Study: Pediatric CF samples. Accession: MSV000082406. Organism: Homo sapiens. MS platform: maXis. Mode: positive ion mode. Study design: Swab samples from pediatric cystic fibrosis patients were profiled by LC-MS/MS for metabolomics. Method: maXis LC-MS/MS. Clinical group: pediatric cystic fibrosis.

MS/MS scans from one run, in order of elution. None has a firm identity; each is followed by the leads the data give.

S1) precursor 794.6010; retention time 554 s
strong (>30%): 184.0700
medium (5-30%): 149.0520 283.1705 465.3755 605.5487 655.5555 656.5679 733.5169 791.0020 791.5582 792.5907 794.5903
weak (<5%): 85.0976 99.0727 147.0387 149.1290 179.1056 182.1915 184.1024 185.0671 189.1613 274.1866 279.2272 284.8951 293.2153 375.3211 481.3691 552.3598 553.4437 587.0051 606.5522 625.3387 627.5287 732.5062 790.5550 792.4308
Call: Tentative composition C46H85NO7P+.

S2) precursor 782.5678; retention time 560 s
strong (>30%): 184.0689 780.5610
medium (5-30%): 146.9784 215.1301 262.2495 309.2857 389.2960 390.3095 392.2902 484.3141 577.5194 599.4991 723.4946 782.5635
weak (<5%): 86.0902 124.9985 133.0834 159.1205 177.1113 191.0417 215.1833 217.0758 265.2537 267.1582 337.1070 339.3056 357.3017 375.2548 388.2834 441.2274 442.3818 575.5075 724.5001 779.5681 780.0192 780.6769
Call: Tentative composition C42H82NNaO8P+. This ion alone may not settle the call.

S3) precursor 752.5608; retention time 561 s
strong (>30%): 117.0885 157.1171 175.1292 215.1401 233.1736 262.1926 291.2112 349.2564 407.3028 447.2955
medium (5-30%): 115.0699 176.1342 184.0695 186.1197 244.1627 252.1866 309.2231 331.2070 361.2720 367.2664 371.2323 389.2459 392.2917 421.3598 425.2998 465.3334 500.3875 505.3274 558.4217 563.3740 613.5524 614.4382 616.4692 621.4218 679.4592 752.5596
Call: Tentative composition C43H79NO7P+. This scan alone may not settle the call.

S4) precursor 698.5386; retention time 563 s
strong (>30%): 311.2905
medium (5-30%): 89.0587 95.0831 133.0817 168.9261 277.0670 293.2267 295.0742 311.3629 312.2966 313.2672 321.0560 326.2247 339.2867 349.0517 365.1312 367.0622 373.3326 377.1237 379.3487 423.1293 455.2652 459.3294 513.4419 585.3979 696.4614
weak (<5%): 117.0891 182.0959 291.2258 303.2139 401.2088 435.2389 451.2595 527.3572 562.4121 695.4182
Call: Ion C36H76NO11+, likely [M+NH4]+ of C36H72O11; structure open. Much of the strong signal is not assigned to this ion.

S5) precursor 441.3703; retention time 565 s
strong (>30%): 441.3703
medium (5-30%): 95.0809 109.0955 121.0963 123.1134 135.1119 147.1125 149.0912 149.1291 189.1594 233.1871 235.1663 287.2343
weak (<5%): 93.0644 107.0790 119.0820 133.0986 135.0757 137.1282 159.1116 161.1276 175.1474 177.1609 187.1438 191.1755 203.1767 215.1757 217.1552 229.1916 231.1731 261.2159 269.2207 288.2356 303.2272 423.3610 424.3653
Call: The ion is C30H49O2+. This scan alone may not settle the call.

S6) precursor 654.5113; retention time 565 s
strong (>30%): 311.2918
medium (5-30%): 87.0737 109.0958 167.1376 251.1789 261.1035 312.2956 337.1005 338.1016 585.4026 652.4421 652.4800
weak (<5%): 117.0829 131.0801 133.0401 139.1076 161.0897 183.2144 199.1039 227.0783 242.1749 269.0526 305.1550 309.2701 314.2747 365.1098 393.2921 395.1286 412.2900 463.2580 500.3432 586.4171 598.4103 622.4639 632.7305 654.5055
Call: Tentative composition C34H72NO10+. This scan alone may not settle the call.

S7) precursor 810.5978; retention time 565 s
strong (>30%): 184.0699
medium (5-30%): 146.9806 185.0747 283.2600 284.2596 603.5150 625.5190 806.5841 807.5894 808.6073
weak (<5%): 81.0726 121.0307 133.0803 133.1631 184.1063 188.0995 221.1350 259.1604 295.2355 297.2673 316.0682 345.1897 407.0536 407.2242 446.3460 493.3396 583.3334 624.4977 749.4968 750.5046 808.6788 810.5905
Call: The ion is C46H85NO8P+.

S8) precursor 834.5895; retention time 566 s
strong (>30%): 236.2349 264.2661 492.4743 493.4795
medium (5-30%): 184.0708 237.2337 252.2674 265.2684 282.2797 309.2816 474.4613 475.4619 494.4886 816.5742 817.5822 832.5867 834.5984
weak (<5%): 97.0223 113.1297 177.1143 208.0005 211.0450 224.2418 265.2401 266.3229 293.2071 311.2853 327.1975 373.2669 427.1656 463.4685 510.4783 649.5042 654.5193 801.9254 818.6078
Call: The ion is C44H84NO13+. This scan alone may not settle the call.

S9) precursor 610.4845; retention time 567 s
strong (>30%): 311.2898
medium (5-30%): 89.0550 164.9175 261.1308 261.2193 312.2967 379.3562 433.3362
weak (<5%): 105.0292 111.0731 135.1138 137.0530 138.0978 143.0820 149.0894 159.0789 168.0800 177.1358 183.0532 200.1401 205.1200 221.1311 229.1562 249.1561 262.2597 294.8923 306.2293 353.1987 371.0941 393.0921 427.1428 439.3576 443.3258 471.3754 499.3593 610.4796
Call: The ion is C32H68NO9+. This scan alone may not settle the call. Much of the strong signal is not assigned to this ion.

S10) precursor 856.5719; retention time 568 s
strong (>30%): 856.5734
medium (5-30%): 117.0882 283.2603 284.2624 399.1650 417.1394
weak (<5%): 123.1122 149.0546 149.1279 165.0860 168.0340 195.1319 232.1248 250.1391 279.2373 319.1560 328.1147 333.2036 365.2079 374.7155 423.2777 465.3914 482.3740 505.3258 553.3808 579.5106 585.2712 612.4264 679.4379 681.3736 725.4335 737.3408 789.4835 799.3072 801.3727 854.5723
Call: Tentative composition C44H83NNaO13+. This ion alone may not settle the call.

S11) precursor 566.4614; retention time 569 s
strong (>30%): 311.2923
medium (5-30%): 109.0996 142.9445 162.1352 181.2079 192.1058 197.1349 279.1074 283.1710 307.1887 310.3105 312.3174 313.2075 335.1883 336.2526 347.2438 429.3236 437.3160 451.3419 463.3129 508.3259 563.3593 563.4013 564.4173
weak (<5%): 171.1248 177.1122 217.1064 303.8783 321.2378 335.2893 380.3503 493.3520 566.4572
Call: Tentative composition C30H64NO8+. Confidence 0.60.
Peak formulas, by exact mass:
m/z 566.4572 precursor
m/z 311.2923 C20H39O2+
m/z 310.3105 C20H40NO+
m/z 307.1887 C18H27O4+
m/z 217.1064 C10H17O5+
Chance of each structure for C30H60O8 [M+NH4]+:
CCCCCCCCCCCCCCCCCC(=O)OCCOCCOCCOCCOCCOCCO (0.19)
something else (0.81)

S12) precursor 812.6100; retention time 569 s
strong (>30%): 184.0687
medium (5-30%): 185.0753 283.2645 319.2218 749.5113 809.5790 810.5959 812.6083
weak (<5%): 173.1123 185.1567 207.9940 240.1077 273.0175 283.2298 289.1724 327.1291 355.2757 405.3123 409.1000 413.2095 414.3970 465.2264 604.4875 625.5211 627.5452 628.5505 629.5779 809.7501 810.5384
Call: Tentative composition C46H87NO8P+. Much of the strong signal is not assigned to this ion.

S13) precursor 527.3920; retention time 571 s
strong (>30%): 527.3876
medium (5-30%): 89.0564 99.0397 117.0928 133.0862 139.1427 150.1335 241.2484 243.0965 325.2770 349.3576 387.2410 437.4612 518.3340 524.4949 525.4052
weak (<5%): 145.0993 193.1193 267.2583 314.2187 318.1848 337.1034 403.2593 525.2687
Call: Tentative composition C28H56NaO7+. This ion alone may not settle the call.

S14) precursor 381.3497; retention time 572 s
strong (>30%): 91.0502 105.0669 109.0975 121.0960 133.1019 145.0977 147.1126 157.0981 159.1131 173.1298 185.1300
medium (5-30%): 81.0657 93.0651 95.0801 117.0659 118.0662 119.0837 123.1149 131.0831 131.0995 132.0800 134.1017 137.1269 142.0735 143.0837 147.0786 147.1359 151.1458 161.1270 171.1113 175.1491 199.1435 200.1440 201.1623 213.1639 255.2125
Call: Tentative composition C28H45+. This scan alone may not settle the call. Much of the strong signal is not assigned to this ion.

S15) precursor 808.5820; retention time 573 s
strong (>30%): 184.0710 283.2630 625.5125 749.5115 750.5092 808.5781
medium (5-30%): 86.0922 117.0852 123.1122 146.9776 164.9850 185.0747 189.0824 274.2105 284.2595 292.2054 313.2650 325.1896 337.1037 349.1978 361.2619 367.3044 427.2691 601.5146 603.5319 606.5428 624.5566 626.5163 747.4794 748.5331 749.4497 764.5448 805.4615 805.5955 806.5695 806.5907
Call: Tentative composition C44H84NNaO8P+. Likely class: Glycerophospholipids. Confidence 0.61.
Peak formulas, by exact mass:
m/z 808.5781 precursor
m/z 349.1978 C18H30NaO5+
m/z 325.1896 C16H31NaO3P+
m/z 292.2054 C21H26N+
m/z 283.2630 C18H35O2+

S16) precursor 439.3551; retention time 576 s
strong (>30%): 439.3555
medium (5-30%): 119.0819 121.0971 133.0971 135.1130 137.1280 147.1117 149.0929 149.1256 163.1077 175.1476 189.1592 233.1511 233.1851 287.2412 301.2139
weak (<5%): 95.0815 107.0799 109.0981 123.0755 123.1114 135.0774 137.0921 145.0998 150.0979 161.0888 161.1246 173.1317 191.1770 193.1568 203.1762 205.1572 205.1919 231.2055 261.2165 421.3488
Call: The ion is C30H47O2+.
